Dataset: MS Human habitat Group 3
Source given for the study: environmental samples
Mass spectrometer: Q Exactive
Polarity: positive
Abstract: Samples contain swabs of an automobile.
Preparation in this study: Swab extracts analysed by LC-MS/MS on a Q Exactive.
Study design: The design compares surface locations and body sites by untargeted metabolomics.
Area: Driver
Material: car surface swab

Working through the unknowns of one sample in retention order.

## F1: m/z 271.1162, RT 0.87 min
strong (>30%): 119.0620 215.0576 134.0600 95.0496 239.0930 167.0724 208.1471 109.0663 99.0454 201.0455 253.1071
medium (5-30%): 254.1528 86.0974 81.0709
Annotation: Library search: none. No formula scored well. Precursor loses H2O to 253.1071. By mass alone: 95.0496 C6H7O+.

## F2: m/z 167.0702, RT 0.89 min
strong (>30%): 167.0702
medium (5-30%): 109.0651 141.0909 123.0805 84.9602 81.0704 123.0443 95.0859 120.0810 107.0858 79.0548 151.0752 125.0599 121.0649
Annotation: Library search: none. No formula scored well. Precursor loses C2H2O to 125.0599, CH2O2 to 121.0649, C3H2O3 to 81.0704. By mass alone: 125.0599 C7H9O2+, 123.0443 C7H7O2+, 121.0649 C8H9O+, 109.0651 C7H9O+, 107.0858 C8H11+, 95.0859 C7H11+, 81.0704 C6H9+, 79.0548 C6H7+.

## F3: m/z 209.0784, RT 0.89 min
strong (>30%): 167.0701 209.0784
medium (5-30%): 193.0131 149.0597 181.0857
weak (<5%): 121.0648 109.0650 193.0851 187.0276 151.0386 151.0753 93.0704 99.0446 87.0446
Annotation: Ion C9H14NaO4+, likely [M+Na]+ of C9H14O4; structure open. This scan alone may not settle the call. (p = 0.72).
Fragment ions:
- 121.0648 C8H9O+
- 149.0597 C9H9O2+
- 167.0701 C9H11O3+
- 209.0784 precursor
